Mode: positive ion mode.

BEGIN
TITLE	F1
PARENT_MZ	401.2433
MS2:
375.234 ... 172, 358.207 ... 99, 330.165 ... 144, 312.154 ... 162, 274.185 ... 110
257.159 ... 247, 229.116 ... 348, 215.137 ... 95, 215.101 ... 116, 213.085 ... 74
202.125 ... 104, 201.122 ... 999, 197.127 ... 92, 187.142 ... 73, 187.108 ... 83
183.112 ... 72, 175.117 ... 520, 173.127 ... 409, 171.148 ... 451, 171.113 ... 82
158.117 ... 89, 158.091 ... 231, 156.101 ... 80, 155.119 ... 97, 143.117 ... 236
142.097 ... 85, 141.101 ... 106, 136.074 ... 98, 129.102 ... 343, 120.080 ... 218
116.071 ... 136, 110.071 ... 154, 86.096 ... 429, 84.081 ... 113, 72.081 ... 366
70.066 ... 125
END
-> Small ions: 116.071 C5H10NO2+, 86.096 C5H12N+, 84.081 C5H10N+, 72.081 C4H10N+, 70.066 C4H8N+. Observed at 207 s.

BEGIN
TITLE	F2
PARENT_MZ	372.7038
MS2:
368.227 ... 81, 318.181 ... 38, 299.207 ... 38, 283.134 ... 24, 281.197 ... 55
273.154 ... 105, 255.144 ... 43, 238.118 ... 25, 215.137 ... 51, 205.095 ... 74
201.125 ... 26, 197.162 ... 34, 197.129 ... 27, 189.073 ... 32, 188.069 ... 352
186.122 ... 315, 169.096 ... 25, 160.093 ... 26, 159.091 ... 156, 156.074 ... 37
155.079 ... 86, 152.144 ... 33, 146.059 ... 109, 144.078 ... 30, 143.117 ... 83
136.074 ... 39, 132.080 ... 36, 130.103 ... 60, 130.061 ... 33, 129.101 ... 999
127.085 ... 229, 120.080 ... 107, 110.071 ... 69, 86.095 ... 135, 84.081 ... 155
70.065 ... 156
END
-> Small ions: 86.095 C5H12N+, 84.081 C5H10N+, 70.065 C4H8N+. Observed at 214 s.

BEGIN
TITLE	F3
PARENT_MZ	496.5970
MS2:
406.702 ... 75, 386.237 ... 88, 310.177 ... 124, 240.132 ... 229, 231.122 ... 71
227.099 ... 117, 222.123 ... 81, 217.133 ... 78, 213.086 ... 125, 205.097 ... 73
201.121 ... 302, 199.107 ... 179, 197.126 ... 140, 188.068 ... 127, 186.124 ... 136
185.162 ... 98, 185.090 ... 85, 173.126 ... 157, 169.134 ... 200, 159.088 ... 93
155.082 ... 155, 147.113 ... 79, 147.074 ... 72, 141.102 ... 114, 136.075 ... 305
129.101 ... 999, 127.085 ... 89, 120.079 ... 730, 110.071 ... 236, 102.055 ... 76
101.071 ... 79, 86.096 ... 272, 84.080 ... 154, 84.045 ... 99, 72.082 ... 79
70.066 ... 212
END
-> Small ions: 147.074 C5H11N2O3+, 102.055 C4H8NO2+, 101.071 C4H9N2O+, 86.096 C5H12N+, 84.080 C5H10N+, 84.045 C4H6NO+, 72.082 C4H10N+, 70.066 C4H8N+. Observed at 215 s.

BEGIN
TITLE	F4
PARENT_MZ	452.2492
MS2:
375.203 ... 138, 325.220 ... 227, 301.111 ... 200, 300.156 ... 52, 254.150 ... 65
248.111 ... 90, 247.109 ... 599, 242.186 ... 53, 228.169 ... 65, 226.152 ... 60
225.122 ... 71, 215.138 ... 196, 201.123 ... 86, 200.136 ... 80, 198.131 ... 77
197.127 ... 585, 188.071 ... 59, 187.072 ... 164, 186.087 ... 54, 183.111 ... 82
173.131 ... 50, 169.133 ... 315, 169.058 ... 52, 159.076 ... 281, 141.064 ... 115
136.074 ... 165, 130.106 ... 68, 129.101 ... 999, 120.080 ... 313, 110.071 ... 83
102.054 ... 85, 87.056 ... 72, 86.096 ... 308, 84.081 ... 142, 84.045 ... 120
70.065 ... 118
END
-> Small ions: 102.054 C4H8NO2+, 87.056 C3H7N2O+, 86.096 C5H12N+, 84.081 C5H10N+, 84.045 C4H6NO+, 70.065 C4H8N+. Observed at 216 s.

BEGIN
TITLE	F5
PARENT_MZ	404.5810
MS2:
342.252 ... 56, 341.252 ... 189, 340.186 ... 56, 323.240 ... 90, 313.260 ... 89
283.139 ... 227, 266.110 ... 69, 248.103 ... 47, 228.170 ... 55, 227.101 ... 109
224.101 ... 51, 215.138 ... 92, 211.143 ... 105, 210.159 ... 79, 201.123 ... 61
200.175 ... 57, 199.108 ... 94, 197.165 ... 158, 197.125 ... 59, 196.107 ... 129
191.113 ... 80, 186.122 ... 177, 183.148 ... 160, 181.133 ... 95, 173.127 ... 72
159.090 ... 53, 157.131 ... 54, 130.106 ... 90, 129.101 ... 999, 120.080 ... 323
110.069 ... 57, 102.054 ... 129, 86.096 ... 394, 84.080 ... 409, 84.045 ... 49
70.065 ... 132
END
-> Small ions: 102.054 C4H8NO2+, 86.096 C5H12N+, 84.080 C5H10N+, 70.065 C4H8N+. Observed at 217 s.

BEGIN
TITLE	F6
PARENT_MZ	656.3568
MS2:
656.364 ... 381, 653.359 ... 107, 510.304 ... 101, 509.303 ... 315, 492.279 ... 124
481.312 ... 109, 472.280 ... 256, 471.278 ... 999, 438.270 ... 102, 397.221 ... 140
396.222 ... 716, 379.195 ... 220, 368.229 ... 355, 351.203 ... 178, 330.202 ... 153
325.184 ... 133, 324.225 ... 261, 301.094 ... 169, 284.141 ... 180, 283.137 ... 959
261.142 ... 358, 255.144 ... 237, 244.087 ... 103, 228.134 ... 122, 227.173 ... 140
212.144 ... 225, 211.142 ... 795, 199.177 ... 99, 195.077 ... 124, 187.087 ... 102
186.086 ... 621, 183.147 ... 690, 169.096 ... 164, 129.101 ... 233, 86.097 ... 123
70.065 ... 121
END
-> Small ions: 86.097 C5H12N+, 70.065 C4H8N+. Observed at 219 s.

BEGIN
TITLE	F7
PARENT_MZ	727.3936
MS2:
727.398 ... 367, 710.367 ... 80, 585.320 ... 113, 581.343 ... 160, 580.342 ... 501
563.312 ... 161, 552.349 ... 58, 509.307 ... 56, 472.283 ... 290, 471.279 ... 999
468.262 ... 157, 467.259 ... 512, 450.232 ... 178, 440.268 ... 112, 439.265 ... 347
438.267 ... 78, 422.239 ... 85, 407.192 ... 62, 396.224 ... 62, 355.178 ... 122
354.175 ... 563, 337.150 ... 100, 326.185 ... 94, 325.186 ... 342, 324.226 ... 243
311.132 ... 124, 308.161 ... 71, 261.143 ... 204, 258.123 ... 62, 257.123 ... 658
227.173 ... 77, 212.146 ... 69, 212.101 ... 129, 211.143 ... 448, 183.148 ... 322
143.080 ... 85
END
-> Ranked ion formulas (unconfirmed): C31H59N4O15+ (100% of fragment height); C43H55N2O8+ (100% of fragment height). Observed at 223 s.

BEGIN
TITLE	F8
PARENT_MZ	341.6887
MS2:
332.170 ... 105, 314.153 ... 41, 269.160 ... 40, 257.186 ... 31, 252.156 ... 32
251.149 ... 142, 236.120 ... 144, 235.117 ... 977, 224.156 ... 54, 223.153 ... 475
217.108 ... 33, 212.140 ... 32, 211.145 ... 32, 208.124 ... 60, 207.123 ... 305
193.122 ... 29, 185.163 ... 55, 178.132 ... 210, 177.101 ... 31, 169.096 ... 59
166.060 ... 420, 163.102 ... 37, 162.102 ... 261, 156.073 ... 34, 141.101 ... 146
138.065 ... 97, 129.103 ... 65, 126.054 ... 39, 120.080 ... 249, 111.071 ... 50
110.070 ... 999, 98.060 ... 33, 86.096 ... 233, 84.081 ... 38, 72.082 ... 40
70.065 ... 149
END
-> Small ions: 86.096 C5H12N+, 70.065 C4H8N+. Observed at 224 s.

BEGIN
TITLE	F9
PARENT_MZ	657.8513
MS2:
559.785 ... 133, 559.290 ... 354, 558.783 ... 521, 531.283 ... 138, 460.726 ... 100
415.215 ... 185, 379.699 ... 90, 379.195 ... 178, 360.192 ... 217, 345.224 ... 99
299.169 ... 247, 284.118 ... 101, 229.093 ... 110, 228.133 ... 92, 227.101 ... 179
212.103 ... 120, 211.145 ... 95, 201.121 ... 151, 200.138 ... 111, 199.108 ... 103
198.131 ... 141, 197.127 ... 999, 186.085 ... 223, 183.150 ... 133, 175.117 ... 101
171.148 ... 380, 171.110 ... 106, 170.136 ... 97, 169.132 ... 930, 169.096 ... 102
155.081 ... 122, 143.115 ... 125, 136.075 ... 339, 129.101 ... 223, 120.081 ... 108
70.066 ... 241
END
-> Small ions: 70.066 C4H8N+. Observed at 224 s.

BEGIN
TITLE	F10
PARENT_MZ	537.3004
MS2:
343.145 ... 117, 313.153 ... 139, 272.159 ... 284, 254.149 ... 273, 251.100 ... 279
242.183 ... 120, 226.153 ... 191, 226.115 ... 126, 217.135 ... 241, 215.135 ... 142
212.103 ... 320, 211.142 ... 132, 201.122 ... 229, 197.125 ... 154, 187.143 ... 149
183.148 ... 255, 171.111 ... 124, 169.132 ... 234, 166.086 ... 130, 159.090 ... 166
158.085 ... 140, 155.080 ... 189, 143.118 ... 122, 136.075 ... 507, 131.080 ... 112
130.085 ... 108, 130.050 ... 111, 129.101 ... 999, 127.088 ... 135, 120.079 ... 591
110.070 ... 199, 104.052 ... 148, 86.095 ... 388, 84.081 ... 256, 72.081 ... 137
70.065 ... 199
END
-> Small ions: 86.095 C5H12N+, 84.081 C5H10N+, 72.081 C4H10N+, 70.065 C4H8N+. Observed at 224 s.

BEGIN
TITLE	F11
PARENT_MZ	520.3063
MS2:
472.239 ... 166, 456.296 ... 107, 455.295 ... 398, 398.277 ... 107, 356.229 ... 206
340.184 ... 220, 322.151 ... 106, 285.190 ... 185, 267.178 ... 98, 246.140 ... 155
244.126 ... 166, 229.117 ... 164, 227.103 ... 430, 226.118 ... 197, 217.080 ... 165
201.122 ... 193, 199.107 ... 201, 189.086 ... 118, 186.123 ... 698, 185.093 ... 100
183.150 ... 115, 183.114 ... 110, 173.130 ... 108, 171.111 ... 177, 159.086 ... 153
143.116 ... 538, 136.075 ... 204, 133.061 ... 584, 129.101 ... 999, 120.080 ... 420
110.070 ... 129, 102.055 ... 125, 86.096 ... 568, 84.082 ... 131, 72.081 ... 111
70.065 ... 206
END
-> Small ions: 102.055 C4H8NO2+, 86.096 C5H12N+, 84.082 C5H10N+, 72.081 C4H10N+, 70.065 C4H8N+. Observed at 225 s.

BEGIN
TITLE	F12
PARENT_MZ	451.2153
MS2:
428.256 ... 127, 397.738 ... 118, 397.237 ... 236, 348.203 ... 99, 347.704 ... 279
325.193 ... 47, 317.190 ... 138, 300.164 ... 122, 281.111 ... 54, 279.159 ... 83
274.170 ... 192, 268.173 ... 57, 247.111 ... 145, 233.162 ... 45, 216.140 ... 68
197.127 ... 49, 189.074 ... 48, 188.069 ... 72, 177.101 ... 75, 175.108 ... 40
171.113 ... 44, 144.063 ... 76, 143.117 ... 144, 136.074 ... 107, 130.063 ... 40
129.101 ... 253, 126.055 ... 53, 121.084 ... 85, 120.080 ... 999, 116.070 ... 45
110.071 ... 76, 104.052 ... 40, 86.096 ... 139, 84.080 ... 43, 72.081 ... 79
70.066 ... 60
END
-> Ion C21H31N4O7+, likely [M+H]+ of C21H30N4O7; structure open. A better scan would help confirm this. (p = 0.70). Observed at 226 s.
Peaks: m/z 279.159 C16H23O4+ | m/z 268.173 C11H26NO6+ | m/z 247.111 C18H15O+ | m/z 197.127 C10H17N2O2+ | m/z 177.101 C10H13N2O+ | m/z 175.108 C7H15N2O3+ | m/z 171.113 C8H15N2O2+ | m/z 143.117 C7H15N2O+ | m/z 126.055 C6H8NO2+ | m/z 116.070 C5H10NO2+ | m/z 110.071 C5H8N3+ | m/z 86.096 C5H12N+ | m/z 84.080 C5H10N+ | m/z 72.081 C4H10N+ | m/z 70.066 C4H8N+

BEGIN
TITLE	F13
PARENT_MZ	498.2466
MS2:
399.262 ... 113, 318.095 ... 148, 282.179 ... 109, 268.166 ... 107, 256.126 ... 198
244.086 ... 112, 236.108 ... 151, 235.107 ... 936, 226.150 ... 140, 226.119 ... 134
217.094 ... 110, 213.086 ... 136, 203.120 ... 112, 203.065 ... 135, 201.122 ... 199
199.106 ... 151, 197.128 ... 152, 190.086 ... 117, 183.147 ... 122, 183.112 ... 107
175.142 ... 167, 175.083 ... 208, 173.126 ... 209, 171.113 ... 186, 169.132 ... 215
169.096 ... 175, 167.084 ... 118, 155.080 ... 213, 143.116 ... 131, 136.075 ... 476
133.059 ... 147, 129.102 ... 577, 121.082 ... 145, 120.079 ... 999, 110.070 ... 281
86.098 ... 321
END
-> Small ions: 86.098 C5H12N+. Observed at 226 s.

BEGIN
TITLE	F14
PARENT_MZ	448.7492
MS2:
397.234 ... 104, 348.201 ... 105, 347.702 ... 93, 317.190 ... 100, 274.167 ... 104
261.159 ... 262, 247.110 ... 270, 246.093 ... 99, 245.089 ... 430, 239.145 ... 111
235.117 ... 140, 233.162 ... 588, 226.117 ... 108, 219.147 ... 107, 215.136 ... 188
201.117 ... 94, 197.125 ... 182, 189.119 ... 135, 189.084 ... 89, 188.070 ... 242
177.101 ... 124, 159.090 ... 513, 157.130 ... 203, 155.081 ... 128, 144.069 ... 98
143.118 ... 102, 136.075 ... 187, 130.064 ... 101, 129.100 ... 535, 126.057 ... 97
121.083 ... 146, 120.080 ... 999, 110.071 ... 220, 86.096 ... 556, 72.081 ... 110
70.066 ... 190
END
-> Small ions: 86.096 C5H12N+, 72.081 C4H10N+, 70.066 C4H8N+. Observed at 228 s.

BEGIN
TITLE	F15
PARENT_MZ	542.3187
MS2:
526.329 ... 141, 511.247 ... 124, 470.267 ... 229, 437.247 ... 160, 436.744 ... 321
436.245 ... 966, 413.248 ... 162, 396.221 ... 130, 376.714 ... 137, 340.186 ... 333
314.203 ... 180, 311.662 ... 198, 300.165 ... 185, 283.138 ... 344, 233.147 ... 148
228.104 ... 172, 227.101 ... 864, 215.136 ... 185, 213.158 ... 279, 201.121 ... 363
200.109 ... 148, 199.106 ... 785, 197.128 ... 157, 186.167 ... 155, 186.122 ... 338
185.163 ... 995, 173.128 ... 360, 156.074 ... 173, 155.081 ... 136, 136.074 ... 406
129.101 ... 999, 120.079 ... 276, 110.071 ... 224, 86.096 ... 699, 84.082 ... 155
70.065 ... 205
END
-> Tentative composition C25H44N5O8+. This ion alone may not settle the call. (p = 0.59). Observed at 231 s.
Peaks: m/z 436.245 C22H34N3O6+ | m/z 413.248 C22H37O7+ | m/z 396.221 C18H30N5O5+ | m/z 340.186 C16H26N3O5+ | m/z 233.147 C10H21N2O4+ | m/z 227.101 C10H15N2O4+ | m/z 213.158 C11H21N2O2+ | m/z 199.106 C9H15N2O3+ | m/z 197.128 C10H17N2O2+ | m/z 186.122 C8H16N3O2+ | m/z 173.128 C8H17N2O2+ | m/z 155.081 C7H11N2O2+ | m/z 136.074 C8H10NO+ | m/z 110.071 C5H8N3+ | m/z 86.096 C5H12N+ | m/z 84.082 C5H10N+ | m/z 70.065 C4H8N+

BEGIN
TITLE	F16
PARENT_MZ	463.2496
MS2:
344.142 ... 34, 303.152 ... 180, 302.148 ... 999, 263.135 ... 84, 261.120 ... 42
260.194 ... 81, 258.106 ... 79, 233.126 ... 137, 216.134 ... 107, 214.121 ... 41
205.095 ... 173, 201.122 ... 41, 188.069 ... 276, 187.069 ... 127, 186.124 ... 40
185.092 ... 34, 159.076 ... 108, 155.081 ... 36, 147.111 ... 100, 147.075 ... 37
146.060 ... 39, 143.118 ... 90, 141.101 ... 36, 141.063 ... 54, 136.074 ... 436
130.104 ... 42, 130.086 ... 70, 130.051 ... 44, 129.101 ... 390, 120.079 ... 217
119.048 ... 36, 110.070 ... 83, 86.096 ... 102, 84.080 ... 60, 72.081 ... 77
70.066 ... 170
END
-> Tentative composition C23H35N4O6+. A better scan would help confirm this. (p = 0.61). Observed at 232 s.
Peaks: m/z 302.148 C16H20N3O3+ | m/z 260.194 C12H26N3O3+ | m/z 258.106 C10H16N3O5+ | m/z 216.134 C9H18N3O3+ | m/z 214.121 C14H16NO+ | m/z 205.095 C11H13N2O2+ | m/z 201.122 C9H17N2O3+ | m/z 188.069 C11H10NO2+ | m/z 187.069 C7H11N2O4+ | m/z 186.124 C8H16N3O2+ | m/z 159.076 C6H11N2O3+ | m/z 147.111 C6H15N2O2+ | m/z 143.118 C7H15N2O+ | m/z 136.074 C8H10NO+ | m/z 130.086 C6H12NO2+ | m/z 130.051 C5H8NO3+ | m/z 110.070 C5H8N3+ | m/z 86.096 C5H12N+ | m/z 84.080 C5H10N+ | m/z 72.081 C4H10N+ | m/z 70.066 C4H8N+

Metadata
Source given for the study: food metagenome
Mass spectrometer: maXis
Method: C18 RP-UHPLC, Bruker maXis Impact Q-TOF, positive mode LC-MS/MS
Extract: ethanol
Material: food and beverage
Dataset: Global Foodomics dataset 3500
Accession: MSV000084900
